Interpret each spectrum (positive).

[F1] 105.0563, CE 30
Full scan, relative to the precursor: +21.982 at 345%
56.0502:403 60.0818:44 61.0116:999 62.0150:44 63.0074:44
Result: Ion C4H10NS+, likely [M+H]+ of C4H9NS; structure open. The selected precursor is its M+1 isotope peak. Retention 103 s.

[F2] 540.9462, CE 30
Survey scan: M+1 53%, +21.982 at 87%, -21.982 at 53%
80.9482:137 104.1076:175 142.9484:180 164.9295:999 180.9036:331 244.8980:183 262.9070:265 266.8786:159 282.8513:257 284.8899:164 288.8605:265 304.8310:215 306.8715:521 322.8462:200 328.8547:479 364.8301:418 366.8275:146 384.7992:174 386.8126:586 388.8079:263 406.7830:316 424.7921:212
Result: Likely inorganic or metal-containing ion. Retention 78 s.

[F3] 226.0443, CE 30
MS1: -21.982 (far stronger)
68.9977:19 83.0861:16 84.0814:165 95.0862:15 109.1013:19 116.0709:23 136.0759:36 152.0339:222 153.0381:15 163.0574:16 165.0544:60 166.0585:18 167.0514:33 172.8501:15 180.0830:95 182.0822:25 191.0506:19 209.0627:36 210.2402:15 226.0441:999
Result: Formula: undetermined. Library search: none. Retention 130 s.

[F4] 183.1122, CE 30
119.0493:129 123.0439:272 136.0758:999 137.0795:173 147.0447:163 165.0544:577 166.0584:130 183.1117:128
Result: Tentative composition C9H15N2O2+. Retention 135 s.
Peak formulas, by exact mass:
  183.1117: precursor
  136.0758: C8H10NO+ (loss of CH5NO)
  123.0439: C7H7O2+ (loss of C2H8N2)
  119.0493: C8H7O+ (loss of CH8N2O)

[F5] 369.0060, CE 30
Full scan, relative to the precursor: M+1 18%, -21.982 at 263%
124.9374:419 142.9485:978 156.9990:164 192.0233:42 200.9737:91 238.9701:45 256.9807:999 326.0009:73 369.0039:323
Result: Likely inorganic or metal-containing ion. Retention 89 s.

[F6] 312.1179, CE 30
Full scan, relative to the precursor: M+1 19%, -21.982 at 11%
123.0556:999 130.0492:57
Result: Fragments with one fitting formula: 123.0556 C6H7N2O+. Formula candidates: C13H18N3O6+ 0.73. The first would be C13H17N3O6 as [M+H]+. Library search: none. Retention 124 s.

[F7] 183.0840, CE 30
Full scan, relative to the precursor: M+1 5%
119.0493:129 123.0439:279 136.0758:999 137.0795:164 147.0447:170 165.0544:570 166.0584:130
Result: Likely Tyrosine, NC(Cc1ccc(O)cc1)C(=O)O (C9H11NO3, [M+H]+). Likely class: Carboxylic acids and derivatives. The selected precursor is its M+1 isotope peak. Retention 134 s.

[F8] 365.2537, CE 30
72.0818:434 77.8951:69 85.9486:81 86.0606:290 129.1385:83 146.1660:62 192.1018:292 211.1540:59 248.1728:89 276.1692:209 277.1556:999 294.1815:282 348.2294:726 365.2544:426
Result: Tentative composition C19H33N4O3+. Retention 119 s.
Peak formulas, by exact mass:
  365.2544: precursor
  348.2294: C19H30N3O3+ (loss of NH3)
  294.1815: C15H24N3O3+ (loss of C4H9N)
  277.1556: C15H21N2O3+ (loss of C4H12N2)
  192.1018: C11H14NO2+ (loss of C8H19N3O)
  146.1660: C7H20N3+
  129.1385: C7H17N2+
  86.0606: C4H8NO+
  72.0818: C4H10N+

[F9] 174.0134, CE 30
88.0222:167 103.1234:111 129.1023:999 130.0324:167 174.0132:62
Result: Formula: undetermined. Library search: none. The spectrum may be mixed. Retention 119 s.

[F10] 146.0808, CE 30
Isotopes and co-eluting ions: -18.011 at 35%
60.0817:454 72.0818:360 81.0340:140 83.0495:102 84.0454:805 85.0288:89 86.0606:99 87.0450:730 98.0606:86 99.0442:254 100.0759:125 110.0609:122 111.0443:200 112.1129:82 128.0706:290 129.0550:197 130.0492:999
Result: Composition C6H12NO3+; not identified further. Retention 81 s.
Peak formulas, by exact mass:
  129.0550: C6H9O3+ (loss of NH3)
  128.0706: C6H10NO2+ (loss of H2O)
  111.0443: C6H7O2+ (loss of H2O + NH3)
  110.0609: C6H8NO+ (loss of 2 H2O)
  100.0759: C5H10NO+ (loss of CH2O2)
  99.0442: C5H7O2+ (loss of CH5NO)
  98.0606: C5H8NO+ (loss of CH4O2)
  87.0450: C4H7O2+ (loss of C2H5NO)
  86.0606: C4H8NO+ (loss of C2H4O2)
  85.0288: C4H5O2+ (loss of C2H7NO)
  84.0454: C4H6NO+ (loss of C2H6O2)
  83.0495: C5H7O+ (loss of CH5NO2)
  81.0340: C5H5O+ (loss of CH7NO2)
  72.0818: C4H10N+ (loss of C2H2O3)
  60.0817: C3H10N+ (loss of C3H2O3)

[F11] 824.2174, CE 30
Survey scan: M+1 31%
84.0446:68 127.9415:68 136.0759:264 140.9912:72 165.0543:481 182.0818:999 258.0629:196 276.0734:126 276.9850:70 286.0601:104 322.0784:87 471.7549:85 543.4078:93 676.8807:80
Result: Fragments with one fitting formula: 136.0759 C8H10NO+, 84.0446 C4H6NO+. Commonly read as 136.0759 (tyrosine immonium), though other structures fit. Formula: undetermined. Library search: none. Retention 131 s.

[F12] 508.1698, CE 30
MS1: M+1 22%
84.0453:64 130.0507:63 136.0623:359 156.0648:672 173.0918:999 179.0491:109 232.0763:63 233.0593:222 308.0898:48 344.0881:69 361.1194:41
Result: Fragments with one fitting formula: 136.0623 C5H6N5+, 130.0507 C5H8NO3+. Commonly read as 136.0623 (protonated adenine), though other structures fit. Formula: undetermined. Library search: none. Retention 101 s.

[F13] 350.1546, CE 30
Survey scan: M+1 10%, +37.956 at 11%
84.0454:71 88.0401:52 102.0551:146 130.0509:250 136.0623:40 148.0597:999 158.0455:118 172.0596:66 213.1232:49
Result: Fragments with one fitting formula: 158.0455 C6H8NO4+, 102.0551 C4H8NO2+, 88.0401 C3H6NO2+. Formula: undetermined. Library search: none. Retention 134 s.

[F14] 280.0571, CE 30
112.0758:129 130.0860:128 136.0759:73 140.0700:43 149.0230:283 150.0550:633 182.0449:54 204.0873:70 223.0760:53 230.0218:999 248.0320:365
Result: Precursor loses CH4O to 248.0320. Fragments with one fitting formula: 150.0550 C8H8NO2+, 136.0759 C8H10NO+, 112.0758 C6H10NO+. Formula candidates: C9H15NO7P+ 0.38. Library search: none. Retention 134 s.

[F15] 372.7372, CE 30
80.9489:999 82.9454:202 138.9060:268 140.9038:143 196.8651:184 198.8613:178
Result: Likely inorganic or metal-containing ion. Retention 72 s.

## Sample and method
Source: Homo sapiens
Mass spectrometer: Agilent 6545 QTOF
This injection: genotype: control (empty vector); material: breast cancer cells; strain: MDA-MB-231; extract: 80% methanol; chromatography: Reversed phase; Agilent InfityLab Poroshell 120 SB-C18 (100 x 2.1mm, 2.7um)
Data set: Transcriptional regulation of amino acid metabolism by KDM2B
